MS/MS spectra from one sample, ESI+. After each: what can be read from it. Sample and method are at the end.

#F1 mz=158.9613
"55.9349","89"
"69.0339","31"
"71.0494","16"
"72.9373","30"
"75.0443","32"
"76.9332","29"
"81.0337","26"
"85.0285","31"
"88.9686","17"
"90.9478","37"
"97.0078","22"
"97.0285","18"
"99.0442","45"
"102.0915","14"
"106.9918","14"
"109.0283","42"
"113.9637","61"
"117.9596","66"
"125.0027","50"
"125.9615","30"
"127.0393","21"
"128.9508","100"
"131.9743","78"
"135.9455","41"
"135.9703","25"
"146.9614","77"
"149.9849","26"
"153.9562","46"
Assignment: Likely inorganic or metal-containing ion. Observed at 5.4 min.

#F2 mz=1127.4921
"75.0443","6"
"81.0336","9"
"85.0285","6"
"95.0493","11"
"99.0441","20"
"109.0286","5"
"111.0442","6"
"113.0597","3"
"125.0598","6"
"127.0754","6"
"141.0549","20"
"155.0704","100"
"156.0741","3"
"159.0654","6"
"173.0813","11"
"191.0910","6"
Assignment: Best ion formula, uncertain: C54H79O25+. A better scan would help confirm this. Observed at 5.4 min.
Annotated peaks: 75.0443 = C3H7O2+; 81.0336 = C5H5O+; 85.0285 = C4H5O2+; 95.0493 = C6H7O+; 99.0441 = C5H7O2+; 109.0286 = C6H5O2+; 111.0442 = C6H7O2+; 125.0598 = C7H9O2+; 127.0754 = C7H11O2+; 141.0549 = C7H9O3+; 155.0704 = C8H11O3+; 159.0654 = C7H11O4+; 173.0813 = C8H13O4+; 191.0910 = C8H15O5+

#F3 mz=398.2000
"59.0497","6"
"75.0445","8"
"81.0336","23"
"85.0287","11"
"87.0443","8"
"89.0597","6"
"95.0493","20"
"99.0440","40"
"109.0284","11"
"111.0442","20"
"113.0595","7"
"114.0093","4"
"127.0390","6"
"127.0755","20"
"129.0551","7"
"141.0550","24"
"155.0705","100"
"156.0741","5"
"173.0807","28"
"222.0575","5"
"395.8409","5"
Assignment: Ion C16H32NO10+, likely [M+NH4]+ of C16H28O10; structure open. Observed at 5.4 min.
Annotated peaks: 59.0497 = C3H7O+; 75.0445 = C3H7O2+; 81.0336 = C5H5O+; 85.0287 = C4H5O2+; 87.0443 = C4H7O2+; 89.0597 = C4H9O2+; 95.0493 = C6H7O+; 99.0440 = C5H7O2+; 109.0284 = C6H5O2+; 111.0442 = C6H7O2+; 113.0595 = C6H9O2+; 127.0390 = C6H7O3+; 127.0755 = C7H11O2+; 129.0551 = C6H9O3+; 141.0550 = C7H9O3+; 155.0705 = C8H11O3+; 173.0807 = C8H13O4+

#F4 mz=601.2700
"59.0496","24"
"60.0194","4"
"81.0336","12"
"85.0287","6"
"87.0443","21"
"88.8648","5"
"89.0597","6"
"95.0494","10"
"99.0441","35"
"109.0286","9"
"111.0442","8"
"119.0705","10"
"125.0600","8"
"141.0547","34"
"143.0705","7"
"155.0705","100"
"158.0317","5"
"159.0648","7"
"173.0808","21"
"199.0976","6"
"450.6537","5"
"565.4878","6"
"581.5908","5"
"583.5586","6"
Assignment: Best ion formula, uncertain: C25H45O16+. Observed at 5.4 min.
Annotated peaks: 59.0496 = C3H7O+; 81.0336 = C5H5O+; 85.0287 = C4H5O2+; 87.0443 = C4H7O2+; 89.0597 = C4H9O2+; 95.0494 = C6H7O+; 99.0441 = C5H7O2+; 109.0286 = C6H5O2+; 111.0442 = C6H7O2+; 119.0705 = C5H11O3+; 125.0600 = C7H9O2+; 141.0547 = C7H9O3+; 143.0705 = C7H11O3+; 155.0705 = C8H11O3+; 159.0648 = C7H11O4+; 173.0808 = C8H13O4+

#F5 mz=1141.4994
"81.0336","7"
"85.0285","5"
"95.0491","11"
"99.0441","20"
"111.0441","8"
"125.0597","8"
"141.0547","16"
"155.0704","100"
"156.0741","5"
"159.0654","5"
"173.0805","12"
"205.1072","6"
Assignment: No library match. Formula: undetermined. Small ions: 155.0704 C8H11O3+, 141.0547 C7H9O3+, 125.0597 C7H9O2+, 111.0441 C6H7O2+, 99.0441 C5H7O2+, 95.0491 C6H7O+, 81.0336 C5H5O+. Observed at 5.4 min.

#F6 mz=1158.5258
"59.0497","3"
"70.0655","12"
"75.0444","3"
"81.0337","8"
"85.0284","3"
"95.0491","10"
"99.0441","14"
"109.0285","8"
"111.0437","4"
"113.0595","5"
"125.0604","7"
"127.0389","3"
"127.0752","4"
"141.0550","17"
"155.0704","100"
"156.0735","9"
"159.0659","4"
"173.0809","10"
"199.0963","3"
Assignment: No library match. Formula: undetermined. Small ions: 155.0704 C8H11O3+, 141.0550 C7H9O3+, 125.0604 C7H9O2+, 109.0285 C6H5O2+, 99.0441 C5H7O2+, 95.0491 C6H7O+, 81.0337 C5H5O+, 70.0655 C4H8N+. Observed at 5.3 min.

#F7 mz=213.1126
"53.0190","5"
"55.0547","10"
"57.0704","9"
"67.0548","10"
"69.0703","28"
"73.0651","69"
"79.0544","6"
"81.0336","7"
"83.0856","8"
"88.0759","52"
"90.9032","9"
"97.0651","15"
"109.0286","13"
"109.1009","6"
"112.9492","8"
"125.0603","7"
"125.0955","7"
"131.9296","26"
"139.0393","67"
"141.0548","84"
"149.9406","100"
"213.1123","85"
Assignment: Ion C11H17O4+, likely [M+H]+ of C11H16O4; structure open. A better scan would help confirm this. Observed at 5.4 min.
Annotated peaks: 55.0547 = C4H7+; 57.0704 = C4H9+; 67.0548 = C5H7+; 69.0703 = C5H9+; 73.0651 = C4H9O+; 79.0544 = C6H7+; 81.0336 = C5H5O+; 83.0856 = C6H11+; 97.0651 = C6H9O+; 109.0286 = C6H5O2+; 109.1009 = C8H13+; 125.0603 = C7H9O2+; 125.0955 = C8H13O+; 139.0393 = C7H7O3+; 141.0548 = C7H9O3+; 213.1123 = precursor

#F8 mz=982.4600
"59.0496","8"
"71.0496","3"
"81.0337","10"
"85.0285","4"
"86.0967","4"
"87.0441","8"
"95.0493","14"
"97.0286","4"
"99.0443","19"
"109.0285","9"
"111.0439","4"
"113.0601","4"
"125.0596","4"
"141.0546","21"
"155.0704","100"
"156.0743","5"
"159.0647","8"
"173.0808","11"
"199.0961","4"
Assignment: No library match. Formula: undetermined. Small ions: 155.0704 C8H11O3+, 141.0546 C7H9O3+, 109.0285 C6H5O2+, 99.0443 C5H7O2+, 95.0493 C6H7O+, 87.0441 C4H7O2+, 81.0337 C5H5O+, 59.0496 C3H7O+. Observed at 5.4 min.

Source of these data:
Source: Homo sapiens
Mass spectrometer: Q Exactive
Preparation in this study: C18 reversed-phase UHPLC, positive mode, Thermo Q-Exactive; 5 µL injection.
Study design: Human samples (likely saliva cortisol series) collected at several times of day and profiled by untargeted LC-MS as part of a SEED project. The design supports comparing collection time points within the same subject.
Run details: time: 16:00; method: C18 reversed-phase, positive mode, Q Exactive
Title: SEED - - part 1 Jan 2018
Tags: SEED, Human
